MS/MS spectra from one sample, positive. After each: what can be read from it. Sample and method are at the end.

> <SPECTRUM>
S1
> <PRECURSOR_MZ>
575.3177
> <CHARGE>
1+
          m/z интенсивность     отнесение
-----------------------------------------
      70.0656           100      C4H8N+
      86.0968            11     C5H12N+
      98.0598             6     C5H8NO+
     120.0811            17     C8H10N+
     138.0530             9  C5H9NNaO2+
     169.0591             8 C5H10N2NaO3+
     183.1484             6
     217.1343            12  C13H17N2O+
     226.1203             7 C13H17NNaO+
     245.1282            12 C14H17N2O2+
     266.1112            13 C10H17N3NaO4+
     304.1995            33 C15H27N3NaO2+
     331.1621            10 C13H23N4O6+
     332.1967             8 C18H26N3O3+
     350.2043            27 C13H28N5O6+
     413.7007             6
     428.2148             9 C18H30N5O7+
     429.2463             8 C18H33N6O6+
     447.2584            56 C21H36N4NaO5+
     530.2973            16 C25H41N5NaO6+ (CH3NO lost)
     558.2872            10
     575.3188            92 C26H44N6NaO7+ precursor
Annotation: [M+Na]+ of C26H44N6O7; a weak lead is CC(C)CC(N)C(=O)N1CCCC1C(=O)NC(C(=O)N1CCCC1C(=O)NC(CCC(N)=O)C(=O)O)C(C)C or something close to it. (p = 0.50). RT 3.7 min.
Ranked candidates for C26H44N6O7 [M+Na]+: 30% CC(C)CC(N)C(=O)N1CCCC1C(=O)NC(C(=O)N1CCCC1C(=O)NC(CCC(N)=O)C(=O)O)C(C)C; 5% CCC(C)C(N)C(=O)N1CCCC1C(=O)NC(C(=O)N1CCCC1C(=O)NC(CCC(N)=O)C(=O)O)C(C)C (in silico); 65% none of these

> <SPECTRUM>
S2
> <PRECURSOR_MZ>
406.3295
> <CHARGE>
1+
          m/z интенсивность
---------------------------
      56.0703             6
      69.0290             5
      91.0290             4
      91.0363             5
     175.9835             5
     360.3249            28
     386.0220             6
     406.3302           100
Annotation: Mass differences fit CH2O2 to 360.3249. Fragments with one fitting formula: 91.0290 C5H3N2+. RT 12.3 min.

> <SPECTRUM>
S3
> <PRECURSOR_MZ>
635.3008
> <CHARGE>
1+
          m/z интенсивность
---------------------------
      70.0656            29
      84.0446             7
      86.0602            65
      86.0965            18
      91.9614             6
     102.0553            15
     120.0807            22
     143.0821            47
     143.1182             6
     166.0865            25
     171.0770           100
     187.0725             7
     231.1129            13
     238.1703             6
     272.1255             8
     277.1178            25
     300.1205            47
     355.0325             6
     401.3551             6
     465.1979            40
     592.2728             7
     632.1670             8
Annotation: Fragments with one fitting formula: 171.0770 C7H11N2O3+, 166.0865 C9H12NO2+, 143.1182 C7H15N2O+, 143.0821 C6H11N2O2+, 120.0807 C8H10N+, 102.0553 C4H8NO2+, 86.0965 C5H12N+, 86.0602 C4H8NO+, 84.0446 C4H6NO+, 70.0656 C4H8N+. Often a marker: 120.0807 (phenylalanine immonium), 86.0965 (leucine or isoleucine immonium), 70.0656 (proline immonium); isomers are possible. RT 4.4 min.

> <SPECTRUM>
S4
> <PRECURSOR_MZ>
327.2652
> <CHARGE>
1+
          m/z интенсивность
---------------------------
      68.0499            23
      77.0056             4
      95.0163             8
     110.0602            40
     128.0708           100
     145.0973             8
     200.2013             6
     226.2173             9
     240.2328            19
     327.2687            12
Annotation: Ranked ion formulas (unconfirmed): C18H35N2O3+ 0.64. Top candidate: [M+H]+ of C18H34N2O3. Under C18H35N2O3+: main product ions: 240.2328 C15H30NO+, 226.2173 C14H28NO+, 200.2013 C12H26NO+, 145.0973 C6H13N2O2+, 128.0708 C6H10NO2+, 110.0602 C6H8NO+, 68.0499 C4H6N+. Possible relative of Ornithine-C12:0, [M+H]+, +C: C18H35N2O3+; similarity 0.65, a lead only. RT 11.0 min.

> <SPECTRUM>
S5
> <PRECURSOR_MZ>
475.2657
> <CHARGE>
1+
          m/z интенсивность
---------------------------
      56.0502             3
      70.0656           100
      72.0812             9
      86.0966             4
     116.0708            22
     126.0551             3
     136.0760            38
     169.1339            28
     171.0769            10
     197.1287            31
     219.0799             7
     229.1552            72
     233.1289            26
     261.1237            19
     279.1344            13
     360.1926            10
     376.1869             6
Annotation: Fragments with one fitting formula: 171.0769 C7H11N2O3+, 169.1339 C9H17N2O+, 136.0760 C8H10NO+, 116.0708 C5H10NO2+, 72.0812 C4H10N+, 70.0656 C4H8N+. Often a marker: 136.0760 (tyrosine immonium), 70.0656 (proline immonium); isomers are possible. Ranked ion formulas (unconfirmed): C22H39N2O9+ 0.45. RT 3.7 min.

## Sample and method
Organism or sample type: Bifidobacterium longum subsp. infantis
MS platform: Q Exactive
Study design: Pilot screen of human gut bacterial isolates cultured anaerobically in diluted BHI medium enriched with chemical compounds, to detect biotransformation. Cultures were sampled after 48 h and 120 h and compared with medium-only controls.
Sample metadata: medium: diluted BHI (5x) with added chemical compounds; method: C18 reverse phase, positive mode, Q Exactive; extract: methanol-water (1:1); setting: anaerobic culture; time: 48 h
Dataset: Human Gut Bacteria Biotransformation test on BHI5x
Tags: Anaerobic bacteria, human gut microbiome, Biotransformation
